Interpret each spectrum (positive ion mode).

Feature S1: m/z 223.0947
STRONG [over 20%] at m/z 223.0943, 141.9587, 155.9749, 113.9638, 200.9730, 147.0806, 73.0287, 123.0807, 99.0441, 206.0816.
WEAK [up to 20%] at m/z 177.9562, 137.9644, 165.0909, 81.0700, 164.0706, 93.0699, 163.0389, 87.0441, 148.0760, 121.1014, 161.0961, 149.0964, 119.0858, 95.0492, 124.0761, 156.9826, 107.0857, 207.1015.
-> Best ion formula, uncertain: C10H16NaO4+. This scan alone may not settle the call. Retention time: 1.9 min.

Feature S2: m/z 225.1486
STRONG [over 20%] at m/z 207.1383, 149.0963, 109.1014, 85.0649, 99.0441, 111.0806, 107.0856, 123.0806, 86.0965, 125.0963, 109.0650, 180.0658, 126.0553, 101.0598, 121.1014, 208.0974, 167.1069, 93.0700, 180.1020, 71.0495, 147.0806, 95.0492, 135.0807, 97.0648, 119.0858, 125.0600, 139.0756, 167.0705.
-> Neutral losses: H2O to 207.1383. By mass alone: 149.0963 C10H13O+, 123.0806 C8H11O+, 111.0806 C7H11O+, 109.1014 C8H13+, 107.0856 C8H11+, 99.0441 C5H7O2+, 86.0965 C5H12N+, 85.0649 C5H9O+. Retention time: 2.1 min.

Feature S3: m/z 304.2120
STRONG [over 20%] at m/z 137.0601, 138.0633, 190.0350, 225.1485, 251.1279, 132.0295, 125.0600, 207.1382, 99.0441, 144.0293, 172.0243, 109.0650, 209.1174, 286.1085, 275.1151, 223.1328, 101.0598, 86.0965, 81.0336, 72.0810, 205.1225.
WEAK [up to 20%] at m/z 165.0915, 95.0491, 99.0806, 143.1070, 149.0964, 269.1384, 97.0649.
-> Likely the lipid CAR 8:0;O (C15H29NO5, [M+H]+). This scan alone may not settle the call. Retention time: 2.1 min.

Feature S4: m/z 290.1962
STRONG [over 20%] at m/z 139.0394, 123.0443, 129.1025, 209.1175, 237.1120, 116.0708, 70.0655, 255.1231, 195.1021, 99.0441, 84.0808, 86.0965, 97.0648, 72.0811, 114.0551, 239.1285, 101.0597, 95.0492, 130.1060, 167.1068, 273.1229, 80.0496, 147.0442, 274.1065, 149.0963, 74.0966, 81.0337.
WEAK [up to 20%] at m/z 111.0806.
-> Best ion formula, uncertain: C14H28NO5+. This scan alone may not settle the call. Retention time: 2.2 min.

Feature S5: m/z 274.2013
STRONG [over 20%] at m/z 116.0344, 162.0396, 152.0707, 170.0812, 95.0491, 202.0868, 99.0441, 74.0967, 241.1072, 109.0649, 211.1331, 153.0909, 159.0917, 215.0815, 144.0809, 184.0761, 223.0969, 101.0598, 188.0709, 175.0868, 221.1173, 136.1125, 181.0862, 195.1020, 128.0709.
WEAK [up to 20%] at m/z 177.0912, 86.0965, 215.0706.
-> Best ion formula, uncertain: C14H28NO4+. Retention time: 2.0 min.

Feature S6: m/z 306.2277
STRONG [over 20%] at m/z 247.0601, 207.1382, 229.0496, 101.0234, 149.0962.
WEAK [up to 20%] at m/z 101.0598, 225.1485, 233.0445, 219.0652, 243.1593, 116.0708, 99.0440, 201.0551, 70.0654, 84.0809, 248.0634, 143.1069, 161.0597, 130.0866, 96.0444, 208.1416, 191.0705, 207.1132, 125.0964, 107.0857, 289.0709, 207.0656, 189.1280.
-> Likely formula C15H28O5 ([M+NH4]+, ion C15H32NO5+). This scan alone may not settle the call. Retention time: 2.3 min.

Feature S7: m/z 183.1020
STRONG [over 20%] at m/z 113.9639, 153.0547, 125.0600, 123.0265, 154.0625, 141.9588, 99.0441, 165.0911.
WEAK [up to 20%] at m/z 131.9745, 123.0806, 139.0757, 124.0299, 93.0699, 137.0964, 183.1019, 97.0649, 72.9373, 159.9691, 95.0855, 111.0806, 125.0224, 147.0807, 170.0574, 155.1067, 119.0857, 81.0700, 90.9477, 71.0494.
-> Neutral losses: H2O to 165.0911, CH2O2 to 137.0964, C2H4O2 to 123.0806. Likely formula C10H14O3 ([M+H]+, ion C10H15O3+). Retention time: 2.0 min.

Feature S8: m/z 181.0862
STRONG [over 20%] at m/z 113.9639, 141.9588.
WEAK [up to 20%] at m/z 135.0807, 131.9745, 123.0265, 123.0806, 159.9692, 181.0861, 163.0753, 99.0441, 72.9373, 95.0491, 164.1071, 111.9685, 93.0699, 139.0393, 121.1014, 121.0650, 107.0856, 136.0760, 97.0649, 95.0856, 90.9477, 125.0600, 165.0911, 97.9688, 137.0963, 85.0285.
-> Neutral losses: H2O to 163.0753, CH2O2 to 135.0807. Best ion formula, uncertain: C10H13O3+. Much of the strong signal is not assigned to this ion. Retention time: 2.2 min.

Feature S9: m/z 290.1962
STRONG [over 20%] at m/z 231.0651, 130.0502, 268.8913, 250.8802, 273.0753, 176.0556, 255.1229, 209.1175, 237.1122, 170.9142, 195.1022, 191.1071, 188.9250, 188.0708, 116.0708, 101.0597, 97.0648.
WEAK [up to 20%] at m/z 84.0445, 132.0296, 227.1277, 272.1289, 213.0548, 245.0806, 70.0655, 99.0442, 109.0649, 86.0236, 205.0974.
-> The ion is C14H28NO5+. This scan alone may not settle the call. Retention time: 1.8 min.

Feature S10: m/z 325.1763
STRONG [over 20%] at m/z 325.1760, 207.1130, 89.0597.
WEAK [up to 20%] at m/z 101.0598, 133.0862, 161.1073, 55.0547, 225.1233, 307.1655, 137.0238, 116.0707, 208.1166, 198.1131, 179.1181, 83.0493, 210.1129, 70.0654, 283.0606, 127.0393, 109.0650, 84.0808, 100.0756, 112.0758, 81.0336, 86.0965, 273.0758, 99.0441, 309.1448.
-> Neutral losses: H2O to 307.1655. Best ion formula, uncertain: C16H25N2O5+. This scan alone may not settle the call. Retention time: 2.2 min.

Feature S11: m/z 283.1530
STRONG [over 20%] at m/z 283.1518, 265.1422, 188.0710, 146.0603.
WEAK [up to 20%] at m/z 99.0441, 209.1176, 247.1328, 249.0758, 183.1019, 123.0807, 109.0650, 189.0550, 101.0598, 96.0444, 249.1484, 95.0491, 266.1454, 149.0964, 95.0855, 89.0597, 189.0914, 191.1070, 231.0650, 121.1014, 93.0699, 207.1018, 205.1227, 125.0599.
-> Neutral losses: H2O to 265.1422, 2 H2O to 247.1328, C6H10O5 to 121.1014. By mass alone: 149.0964 C10H13O+, 123.0807 C8H11O+, 109.0650 C7H9O+, 101.0598 C5H9O2+, 99.0441 C5H7O2+, 96.0444 C5H6NO+, 95.0855 C7H11+, 95.0491 C6H7O+. Retention time: 2.3 min.

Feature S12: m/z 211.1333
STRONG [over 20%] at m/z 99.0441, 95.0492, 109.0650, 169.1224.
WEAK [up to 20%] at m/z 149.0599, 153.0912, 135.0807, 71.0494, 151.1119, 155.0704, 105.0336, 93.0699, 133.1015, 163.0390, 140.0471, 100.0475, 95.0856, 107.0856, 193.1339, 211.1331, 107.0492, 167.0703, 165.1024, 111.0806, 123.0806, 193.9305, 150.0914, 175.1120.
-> Neutral losses: C2H2O to 169.1224, C4H8 to 155.0704, C2H4O2 to 151.1119. Likely formula C12H18O3 ([M+H]+, ion C12H19O3+). Retention time: 2.1 min.

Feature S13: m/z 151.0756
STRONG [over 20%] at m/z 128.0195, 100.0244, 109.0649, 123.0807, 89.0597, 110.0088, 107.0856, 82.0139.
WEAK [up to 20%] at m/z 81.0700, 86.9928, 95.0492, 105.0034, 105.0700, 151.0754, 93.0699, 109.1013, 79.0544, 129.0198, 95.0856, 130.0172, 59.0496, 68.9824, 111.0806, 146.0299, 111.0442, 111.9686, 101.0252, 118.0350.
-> Neutral losses: CO to 123.0807, C2H2O to 109.0649, CO2 to 107.0856, CH2O2 to 105.0700. The ion is C9H11O2+. Retention time: 1.9 min.

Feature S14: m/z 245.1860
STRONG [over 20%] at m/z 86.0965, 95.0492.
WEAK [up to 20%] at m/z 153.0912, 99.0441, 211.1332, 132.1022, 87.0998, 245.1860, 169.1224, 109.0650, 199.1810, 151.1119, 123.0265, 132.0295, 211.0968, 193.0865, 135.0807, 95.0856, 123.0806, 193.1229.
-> Tentatively Leucylleucine, CC(C)CC(N)C(=O)NC(CC(C)C)C(=O)O or a related isomer (C12H24N2O3, [M+H]+). Class: Carboxylic acids and derivatives. Retention time: 2.1 min.
Structure candidates for C12H24N2O3 [M+H]+, most likely first: Leucylleucine, CC(C)CC(N)C(=O)NC(CC(C)C)C(=O)O (51%); H-Leu-Ile-OH, CCC(C)C(NC(=O)C(N)CC(C)C)C(=O)O (5%); H-Ile-Leu-OH, CCC(C)C(N)C(=O)NC(CC(C)C)C(=O)O (4%); Isoleucylisoleucine, CCC(C)C(N)C(=O)NC(C(=O)O)C(C)CC (3%); none of these (37%)

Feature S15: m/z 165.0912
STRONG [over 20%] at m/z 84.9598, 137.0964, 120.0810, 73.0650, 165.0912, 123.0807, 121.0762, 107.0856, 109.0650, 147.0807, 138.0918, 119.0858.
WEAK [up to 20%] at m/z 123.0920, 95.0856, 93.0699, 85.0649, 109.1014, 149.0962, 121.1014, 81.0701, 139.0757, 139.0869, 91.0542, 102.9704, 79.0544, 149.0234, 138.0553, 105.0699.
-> Neutral losses: H2O to 147.0807, CO to 137.0964, C2H2O to 123.0807, CH2O2 to 119.0858. By mass alone: 137.0964 C9H13O+, 123.0807 C8H11O+, 121.0762 C7H9N2+, 120.0810 C8H10N+, 119.0858 C9H11+, 109.0650 C7H9O+, 107.0856 C8H11+, 73.0650 C4H9O+. Retention time: 1.9 min.

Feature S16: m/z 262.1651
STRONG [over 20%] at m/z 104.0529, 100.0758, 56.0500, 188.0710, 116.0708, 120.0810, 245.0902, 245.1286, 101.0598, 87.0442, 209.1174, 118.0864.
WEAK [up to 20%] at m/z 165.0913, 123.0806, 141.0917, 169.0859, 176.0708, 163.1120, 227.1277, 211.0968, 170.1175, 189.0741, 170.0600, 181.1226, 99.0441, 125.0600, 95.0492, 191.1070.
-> Neutral losses: H2O + NH3 to 227.1277. The ion is C12H24NO5+. This scan alone may not settle the call. Retention time: 2.0 min.

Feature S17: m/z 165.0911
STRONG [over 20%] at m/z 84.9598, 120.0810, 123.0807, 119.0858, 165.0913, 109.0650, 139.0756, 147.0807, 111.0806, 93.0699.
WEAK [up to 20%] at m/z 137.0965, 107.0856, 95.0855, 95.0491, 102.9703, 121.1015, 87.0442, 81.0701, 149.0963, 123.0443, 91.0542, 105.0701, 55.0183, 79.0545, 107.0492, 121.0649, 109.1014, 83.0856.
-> Neutral losses: H2O to 147.0807, CO to 137.0965, C2H2O to 123.0807, CH2O2 to 119.0858. By mass alone: 139.0756 C8H11O2+, 137.0965 C9H13O+, 123.0807 C8H11O+, 120.0810 C8H10N+, 119.0858 C9H11+, 111.0806 C7H11O+, 109.0650 C7H9O+, 93.0699 C7H9+. Retention time: 2.1 min.

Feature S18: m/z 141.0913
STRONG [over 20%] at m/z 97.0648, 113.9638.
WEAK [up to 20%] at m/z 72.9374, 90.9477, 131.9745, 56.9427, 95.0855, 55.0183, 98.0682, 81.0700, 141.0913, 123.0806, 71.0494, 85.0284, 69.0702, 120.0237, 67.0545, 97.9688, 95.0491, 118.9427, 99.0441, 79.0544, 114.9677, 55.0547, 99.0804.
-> The ion is C8H13O2+. Much of the strong signal is not assigned to this ion. Retention time: 2.2 min.

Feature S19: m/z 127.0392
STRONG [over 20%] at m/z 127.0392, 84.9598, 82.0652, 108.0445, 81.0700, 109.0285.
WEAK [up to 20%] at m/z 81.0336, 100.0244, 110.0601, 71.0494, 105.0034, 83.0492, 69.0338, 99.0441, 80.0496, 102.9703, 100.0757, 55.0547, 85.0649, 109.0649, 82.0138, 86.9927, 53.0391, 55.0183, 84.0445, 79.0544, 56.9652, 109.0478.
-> Neutral losses: H2O to 109.0285, CO to 99.0441, CO2 to 83.0492, CH2O2 to 81.0336. Best ion formula, uncertain: C6H7O3+. This scan alone may not settle the call. Much of the strong signal is not assigned to this ion. Retention time: 1.8 min.

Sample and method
Organism or sample type: Homo sapiens
Acquired on: Q Exactive
Study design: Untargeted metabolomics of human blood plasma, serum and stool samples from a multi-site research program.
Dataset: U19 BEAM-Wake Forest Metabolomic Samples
Keywords: Serum, Plasma, Fecal
